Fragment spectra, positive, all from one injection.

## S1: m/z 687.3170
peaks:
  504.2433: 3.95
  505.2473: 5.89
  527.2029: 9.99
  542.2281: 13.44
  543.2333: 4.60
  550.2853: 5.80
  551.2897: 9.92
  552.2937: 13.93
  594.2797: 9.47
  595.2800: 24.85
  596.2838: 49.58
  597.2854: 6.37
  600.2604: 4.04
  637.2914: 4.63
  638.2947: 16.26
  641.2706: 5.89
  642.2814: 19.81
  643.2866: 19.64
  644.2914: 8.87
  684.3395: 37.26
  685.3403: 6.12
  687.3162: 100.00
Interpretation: Ion C39H44N4NaO6+, likely [M+Na]+ of C39H44N4O6; structure open. This ion alone may not settle the call. Confidence 0.78. Retention time: 370 s.
Fragment ions: 504.2433 C36H30N3+; 527.2029 C28H30N3NaO6+•; 550.2853 C38H36N3O+; 594.2797 C33H39N4NaO5+•; 596.2838 C34H41N2NaO6+•; 643.2866 C37H40N4NaO5+; 687.3162 C39H44N4NaO6+ precursor

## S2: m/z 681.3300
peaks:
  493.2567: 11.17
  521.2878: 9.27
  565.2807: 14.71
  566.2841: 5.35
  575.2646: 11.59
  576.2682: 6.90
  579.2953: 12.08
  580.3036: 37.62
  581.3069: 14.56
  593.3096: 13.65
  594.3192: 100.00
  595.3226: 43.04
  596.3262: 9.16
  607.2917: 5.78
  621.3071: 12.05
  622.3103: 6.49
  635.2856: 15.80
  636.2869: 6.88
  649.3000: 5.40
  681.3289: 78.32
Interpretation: Losses from the precursor: C2H6O to 635.2856, C2H4O2 to 621.3071. No formula scored well. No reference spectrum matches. Retention time: 352 s.

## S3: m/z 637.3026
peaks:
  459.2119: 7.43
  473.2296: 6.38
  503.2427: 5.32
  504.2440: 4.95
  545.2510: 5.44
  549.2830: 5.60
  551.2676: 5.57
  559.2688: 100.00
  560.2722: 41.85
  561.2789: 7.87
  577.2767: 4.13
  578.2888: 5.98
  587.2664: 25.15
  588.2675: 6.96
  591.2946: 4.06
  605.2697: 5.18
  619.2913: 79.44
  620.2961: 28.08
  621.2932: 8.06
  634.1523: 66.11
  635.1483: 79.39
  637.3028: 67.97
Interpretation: Best ion formula, uncertain: C37H41N4O6+. Retention time: 338 s.

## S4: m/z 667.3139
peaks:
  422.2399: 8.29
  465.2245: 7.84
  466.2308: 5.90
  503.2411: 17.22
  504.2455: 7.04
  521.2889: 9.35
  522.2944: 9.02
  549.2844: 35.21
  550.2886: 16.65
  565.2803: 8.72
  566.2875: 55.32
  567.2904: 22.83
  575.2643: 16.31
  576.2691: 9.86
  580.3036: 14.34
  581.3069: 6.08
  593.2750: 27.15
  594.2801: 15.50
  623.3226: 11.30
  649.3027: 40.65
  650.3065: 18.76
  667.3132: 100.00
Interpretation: Ion C38H43N4O7+, likely [M+H]+ of C38H42N4O7; structure open. Retention time: 339 s.

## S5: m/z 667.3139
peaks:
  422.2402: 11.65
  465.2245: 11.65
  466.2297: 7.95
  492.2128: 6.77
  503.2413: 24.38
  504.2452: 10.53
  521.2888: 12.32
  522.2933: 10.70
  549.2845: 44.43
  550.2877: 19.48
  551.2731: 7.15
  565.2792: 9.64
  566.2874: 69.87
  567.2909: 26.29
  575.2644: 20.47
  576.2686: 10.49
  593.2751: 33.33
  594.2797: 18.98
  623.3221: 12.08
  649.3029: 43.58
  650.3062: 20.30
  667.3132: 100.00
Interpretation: Ion C38H43N4O7+, likely [M+H]+ of C38H42N4O7; structure open. Retention time: 337 s.

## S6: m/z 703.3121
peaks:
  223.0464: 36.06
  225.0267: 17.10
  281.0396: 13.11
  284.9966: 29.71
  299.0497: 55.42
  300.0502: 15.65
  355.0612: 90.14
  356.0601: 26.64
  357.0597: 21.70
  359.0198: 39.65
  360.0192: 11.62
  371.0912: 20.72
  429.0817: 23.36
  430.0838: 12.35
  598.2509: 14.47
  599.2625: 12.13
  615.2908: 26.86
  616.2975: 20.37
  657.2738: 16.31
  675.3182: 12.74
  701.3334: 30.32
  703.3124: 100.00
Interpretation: Ranked ion formulas (unconfirmed): C39H45F2N4O4S+ (score 0.84, explains 94%). If right, neutral C39H44F2N4O4S, [M+H]+. If C39H45F2N4O4S+: assigned ions: 675.3182 C38H45F2N4O3S+, 598.2509 C35H34F2N3O4+. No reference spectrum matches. Retention time: 373 s.

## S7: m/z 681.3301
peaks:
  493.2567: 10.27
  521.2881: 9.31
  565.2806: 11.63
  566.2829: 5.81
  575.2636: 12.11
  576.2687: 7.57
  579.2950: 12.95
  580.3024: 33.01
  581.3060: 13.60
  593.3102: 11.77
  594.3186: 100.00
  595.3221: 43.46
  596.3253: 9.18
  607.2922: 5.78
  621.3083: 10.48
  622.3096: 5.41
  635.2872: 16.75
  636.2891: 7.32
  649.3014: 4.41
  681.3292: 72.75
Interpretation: Losses from the precursor: C2H6O to 635.2872, C2H4O2 to 621.3083. No formula scored well. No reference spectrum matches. Retention time: 353 s.

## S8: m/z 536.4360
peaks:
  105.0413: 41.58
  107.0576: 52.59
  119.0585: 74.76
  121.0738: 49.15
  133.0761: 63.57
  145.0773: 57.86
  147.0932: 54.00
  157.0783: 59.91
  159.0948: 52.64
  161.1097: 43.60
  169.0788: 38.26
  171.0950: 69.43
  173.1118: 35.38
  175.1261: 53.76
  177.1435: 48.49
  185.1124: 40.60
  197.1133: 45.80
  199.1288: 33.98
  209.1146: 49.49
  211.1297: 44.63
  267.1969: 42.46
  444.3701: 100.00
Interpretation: Low-mass fragments fit 133.0761 C8H9N2+. No formula scored well. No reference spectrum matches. Retention time: 357 s.

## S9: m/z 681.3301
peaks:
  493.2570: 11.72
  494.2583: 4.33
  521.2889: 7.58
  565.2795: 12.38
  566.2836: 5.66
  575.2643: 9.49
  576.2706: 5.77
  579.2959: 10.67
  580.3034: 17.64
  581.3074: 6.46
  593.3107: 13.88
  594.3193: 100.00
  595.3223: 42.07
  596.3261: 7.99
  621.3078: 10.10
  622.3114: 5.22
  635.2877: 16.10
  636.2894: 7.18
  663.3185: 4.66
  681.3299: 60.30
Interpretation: Losses from the precursor: C2H6O to 635.2877, C2H4O2 to 621.3078. No formula scored well. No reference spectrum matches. Retention time: 356 s.

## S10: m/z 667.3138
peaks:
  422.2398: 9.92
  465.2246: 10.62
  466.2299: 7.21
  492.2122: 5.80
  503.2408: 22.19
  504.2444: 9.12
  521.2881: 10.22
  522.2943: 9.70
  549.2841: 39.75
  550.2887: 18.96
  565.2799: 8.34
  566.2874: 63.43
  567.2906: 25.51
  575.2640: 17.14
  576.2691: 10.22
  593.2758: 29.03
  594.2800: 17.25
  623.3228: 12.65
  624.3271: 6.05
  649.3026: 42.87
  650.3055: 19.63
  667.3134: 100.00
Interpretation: Ion C38H43N4O7+, likely [M+H]+ of C38H42N4O7; structure open. Retention time: 336 s.

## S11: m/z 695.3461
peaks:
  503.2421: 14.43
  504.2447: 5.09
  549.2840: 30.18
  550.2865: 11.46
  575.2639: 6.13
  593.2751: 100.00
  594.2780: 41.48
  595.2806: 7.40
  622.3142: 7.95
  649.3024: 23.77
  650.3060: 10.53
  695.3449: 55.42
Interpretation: Ion C40H47N4O7+, likely [M+H]+ of C40H46N4O7; structure open. A better scan would help confirm this. Confidence 0.83. Retention time: 380 s.
Fragment ions: 503.2421 C31H35O6+; 575.2639 C35H35N4O4+; 593.2751 C35H37N4O5+; 649.3024 C38H41N4O6+; 695.3449 C40H47N4O7+ precursor

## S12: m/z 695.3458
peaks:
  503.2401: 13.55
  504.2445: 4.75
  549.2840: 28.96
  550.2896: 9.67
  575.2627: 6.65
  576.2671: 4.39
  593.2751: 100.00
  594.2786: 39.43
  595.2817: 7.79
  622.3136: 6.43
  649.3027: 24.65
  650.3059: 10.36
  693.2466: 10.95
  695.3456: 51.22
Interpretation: Ion C40H47N4O7+, likely [M+H]+ of C40H46N4O7; structure open. A better scan would help confirm this. Confidence 0.86. Retention time: 377 s.
Fragment ions: 503.2401 C29H33N3O5+•; 593.2751 C35H37N4O5+; 649.3027 C38H41N4O6+; 695.3456 C40H47N4O7+ precursor

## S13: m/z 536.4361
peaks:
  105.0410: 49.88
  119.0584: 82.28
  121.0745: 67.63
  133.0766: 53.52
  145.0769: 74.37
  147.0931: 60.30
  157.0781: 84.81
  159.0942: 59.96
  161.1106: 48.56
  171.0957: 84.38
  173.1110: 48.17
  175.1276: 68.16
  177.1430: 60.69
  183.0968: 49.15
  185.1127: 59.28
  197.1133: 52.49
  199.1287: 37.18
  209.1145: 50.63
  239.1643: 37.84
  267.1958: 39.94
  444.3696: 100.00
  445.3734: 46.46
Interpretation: Low-mass fragments fit 133.0766 C8H9N2+. No formula scored well. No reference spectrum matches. Retention time: 366 s.

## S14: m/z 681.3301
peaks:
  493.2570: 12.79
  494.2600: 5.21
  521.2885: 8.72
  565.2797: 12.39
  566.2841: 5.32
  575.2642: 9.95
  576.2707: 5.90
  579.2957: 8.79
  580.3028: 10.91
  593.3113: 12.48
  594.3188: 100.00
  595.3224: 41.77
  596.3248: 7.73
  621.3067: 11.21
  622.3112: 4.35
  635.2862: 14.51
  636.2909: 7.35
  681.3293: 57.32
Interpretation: Losses from the precursor: C2H6O to 635.2862, C2H4O2 to 621.3067. No formula scored well. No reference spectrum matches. Retention time: 354 s.

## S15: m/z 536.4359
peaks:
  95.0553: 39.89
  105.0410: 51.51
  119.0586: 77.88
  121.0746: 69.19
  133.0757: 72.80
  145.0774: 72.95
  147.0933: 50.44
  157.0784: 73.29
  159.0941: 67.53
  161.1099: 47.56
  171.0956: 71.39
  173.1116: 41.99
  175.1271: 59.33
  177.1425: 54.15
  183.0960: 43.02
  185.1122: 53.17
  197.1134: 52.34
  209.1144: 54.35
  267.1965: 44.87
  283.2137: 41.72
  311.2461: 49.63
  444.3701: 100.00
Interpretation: Low-mass fragments fit 133.0757 C8H9N2+. No formula scored well. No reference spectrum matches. Retention time: 381 s.

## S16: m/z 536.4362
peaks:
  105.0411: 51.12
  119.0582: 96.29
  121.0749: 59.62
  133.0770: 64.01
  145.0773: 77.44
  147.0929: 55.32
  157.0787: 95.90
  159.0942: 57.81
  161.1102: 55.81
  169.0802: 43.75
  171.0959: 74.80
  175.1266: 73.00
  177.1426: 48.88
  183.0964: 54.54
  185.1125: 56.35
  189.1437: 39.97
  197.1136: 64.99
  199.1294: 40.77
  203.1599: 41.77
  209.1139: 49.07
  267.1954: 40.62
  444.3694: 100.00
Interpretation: No formula scored well. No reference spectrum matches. Retention time: 365 s.

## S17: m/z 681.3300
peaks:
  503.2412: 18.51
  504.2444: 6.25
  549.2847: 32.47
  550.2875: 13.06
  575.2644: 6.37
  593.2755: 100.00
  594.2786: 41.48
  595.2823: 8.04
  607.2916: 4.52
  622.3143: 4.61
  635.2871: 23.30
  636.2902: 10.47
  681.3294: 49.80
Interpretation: Losses from the precursor: C2H6O to 635.2871, C5H8O4 to 549.2847. No formula scored well. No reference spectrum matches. Retention time: 374 s.

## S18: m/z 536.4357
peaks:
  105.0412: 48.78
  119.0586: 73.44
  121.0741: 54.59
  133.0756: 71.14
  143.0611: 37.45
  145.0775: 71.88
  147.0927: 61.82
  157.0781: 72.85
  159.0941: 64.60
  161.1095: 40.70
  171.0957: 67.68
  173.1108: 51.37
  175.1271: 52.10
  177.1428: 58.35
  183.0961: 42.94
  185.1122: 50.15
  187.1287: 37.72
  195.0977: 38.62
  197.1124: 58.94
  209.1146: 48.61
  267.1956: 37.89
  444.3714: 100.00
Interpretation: Low-mass fragments fit 133.0756 C8H9N2+. No formula scored well. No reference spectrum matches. Retention time: 363 s.

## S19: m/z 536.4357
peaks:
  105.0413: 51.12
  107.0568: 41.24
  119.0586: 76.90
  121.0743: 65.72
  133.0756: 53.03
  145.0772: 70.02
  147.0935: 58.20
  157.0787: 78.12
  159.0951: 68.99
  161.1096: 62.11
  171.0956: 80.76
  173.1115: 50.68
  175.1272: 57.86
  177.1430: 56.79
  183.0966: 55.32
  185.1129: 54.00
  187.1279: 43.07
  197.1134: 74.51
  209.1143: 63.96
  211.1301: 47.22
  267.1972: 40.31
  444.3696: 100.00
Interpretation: Low-mass fragments fit 133.0756 C8H9N2+. No formula scored well. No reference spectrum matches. Retention time: 369 s.

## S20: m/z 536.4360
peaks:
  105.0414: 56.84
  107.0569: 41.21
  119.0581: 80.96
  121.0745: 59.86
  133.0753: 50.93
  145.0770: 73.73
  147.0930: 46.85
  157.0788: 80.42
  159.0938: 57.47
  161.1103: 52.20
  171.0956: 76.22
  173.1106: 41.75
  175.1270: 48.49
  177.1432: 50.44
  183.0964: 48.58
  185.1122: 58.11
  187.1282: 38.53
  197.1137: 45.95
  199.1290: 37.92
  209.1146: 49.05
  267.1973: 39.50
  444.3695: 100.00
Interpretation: No formula scored well. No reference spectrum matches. Retention time: 368 s.

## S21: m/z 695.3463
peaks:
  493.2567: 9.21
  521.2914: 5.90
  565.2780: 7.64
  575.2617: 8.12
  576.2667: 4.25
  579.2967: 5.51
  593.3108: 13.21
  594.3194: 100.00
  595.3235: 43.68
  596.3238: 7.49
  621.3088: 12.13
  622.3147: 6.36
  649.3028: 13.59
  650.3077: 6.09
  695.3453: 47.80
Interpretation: Ion C40H47N4O7+, likely [M+H]+ of C40H46N4O7; structure open. A better scan would help confirm this. Confidence 0.75. Retention time: 367 s.
Fragment ions: 576.2667 C39H34N3O2+; 579.2967 C35H39N4O4+; 593.3108 C36H41N4O4+; 649.3028 C38H41N4O6+; 695.3453 C40H47N4O7+ precursor

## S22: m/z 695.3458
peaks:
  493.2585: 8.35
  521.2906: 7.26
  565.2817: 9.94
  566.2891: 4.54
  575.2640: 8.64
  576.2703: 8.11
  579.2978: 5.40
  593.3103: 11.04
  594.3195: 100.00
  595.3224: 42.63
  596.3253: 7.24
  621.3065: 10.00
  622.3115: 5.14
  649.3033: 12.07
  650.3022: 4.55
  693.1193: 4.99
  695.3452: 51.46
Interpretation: Best ion formula, uncertain: C40H47N4O7+. A better scan would help confirm this. Confidence 0.70. Retention time: 368 s.
Fragment ions: 565.2817 C34H37N4O4+; 566.2891 C36H40NO5+; 575.2640 C35H35N4O4+; 576.2703 C32H38N3O7+; 579.2978 C35H39N4O4+; 621.3065 C37H41N4O5+; 649.3033 C38H41N4O6+; 695.3452 C40H47N4O7+ precursor

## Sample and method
Organism: Moorena bouillonii
Instrument: impact HD
Study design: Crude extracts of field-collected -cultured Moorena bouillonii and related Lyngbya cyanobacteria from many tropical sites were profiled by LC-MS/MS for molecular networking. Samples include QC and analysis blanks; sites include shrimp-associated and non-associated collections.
This injection: material: cyanobacterial biomass; latitude and longitude as deposited: 5.43 S, 150.10 E; shrimp association: shrimp; setting: Papua New Guinea; extract: dichloromethane-methanol (2:1)
Project: Moorena bouillonii extracts
MassIVE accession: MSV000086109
